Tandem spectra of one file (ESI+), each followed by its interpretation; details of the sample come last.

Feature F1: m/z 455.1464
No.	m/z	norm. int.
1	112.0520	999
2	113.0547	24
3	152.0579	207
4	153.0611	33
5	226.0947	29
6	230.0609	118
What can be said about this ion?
Candidate ion formulas, none certain: C24H27N2O3S2+ 0.19. Retention time: 0.4 min.

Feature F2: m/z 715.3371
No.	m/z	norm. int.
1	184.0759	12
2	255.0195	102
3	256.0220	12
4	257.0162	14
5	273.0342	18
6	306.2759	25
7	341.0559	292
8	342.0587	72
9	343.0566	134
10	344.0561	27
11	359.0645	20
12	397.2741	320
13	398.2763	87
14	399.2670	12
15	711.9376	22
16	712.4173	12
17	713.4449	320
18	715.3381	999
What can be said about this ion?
C41H53ClNaO7+; most likely C41H53ClO7 as [M+Na]+. No structure assigned. Another ion of the same compound would help confirm this. Retention time: 8.5 min.
Peak formulas, by exact mass: 715.3381 = C41H53ClNaO7+ (precursor); 341.0559 = C17H15ClNaO4+; 255.0195 = C13H9ClNaO2+

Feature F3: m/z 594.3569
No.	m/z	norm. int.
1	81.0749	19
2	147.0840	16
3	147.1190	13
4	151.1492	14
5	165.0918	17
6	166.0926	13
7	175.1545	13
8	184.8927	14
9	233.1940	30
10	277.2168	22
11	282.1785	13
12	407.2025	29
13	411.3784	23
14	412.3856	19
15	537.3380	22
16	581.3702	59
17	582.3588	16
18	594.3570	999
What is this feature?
Fragments with one fitting formula: 151.1492 C11H19+, 147.1190 C11H15+. Retention time: 9.0 min.

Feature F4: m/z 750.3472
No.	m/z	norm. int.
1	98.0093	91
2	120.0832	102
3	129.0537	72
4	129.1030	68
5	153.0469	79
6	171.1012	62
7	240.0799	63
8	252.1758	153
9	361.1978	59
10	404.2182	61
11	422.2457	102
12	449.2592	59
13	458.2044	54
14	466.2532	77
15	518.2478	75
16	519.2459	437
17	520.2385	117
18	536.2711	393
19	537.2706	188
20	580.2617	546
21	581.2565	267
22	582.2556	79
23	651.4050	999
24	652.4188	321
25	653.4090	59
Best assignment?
C38H52N7O5S2+; most likely C38H51N7O5S2 as [M+H]+. No structure assigned. Class: Carboxylic acids and derivatives. This scan alone may not settle the call. Retention time: 5.2 min.
Possible structures for C38H51N7O5S2 [M+H]+ (probability): CC(C)c1nc(CN(C)C(=O)NC(CCNCCO)C(=O)NC(CCC(Cc2ccccc2)NC(=O)OCc2cncs2)Cc2ccccc2)cs1: 0.38; not listed: 0.62
Peak formulas, by exact mass: 129.1030 = C6H13N2O+

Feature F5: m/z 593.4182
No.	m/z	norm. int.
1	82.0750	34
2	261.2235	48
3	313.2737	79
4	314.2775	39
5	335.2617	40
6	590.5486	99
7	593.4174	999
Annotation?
Tentative composition C31H62O8P+. Retention time: 9.5 min.

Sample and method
Sample origin: Homo sapiens
MS platform: maXis
Study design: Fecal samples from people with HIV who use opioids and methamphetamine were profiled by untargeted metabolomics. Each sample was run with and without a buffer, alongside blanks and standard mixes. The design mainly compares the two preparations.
Preparation in this study: Feces extracted in 50% MeOH with sulfamethazine, diluted 10x, C18 reversed-phase UHPLC on a Bruker maXis Impact QTOF.
Method: C18 RP-UHPLC, Bruker maXis Impact
Clinical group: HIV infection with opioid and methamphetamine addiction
Treatment: with buffer
Material: feces
Extract: 50% methanol
Project: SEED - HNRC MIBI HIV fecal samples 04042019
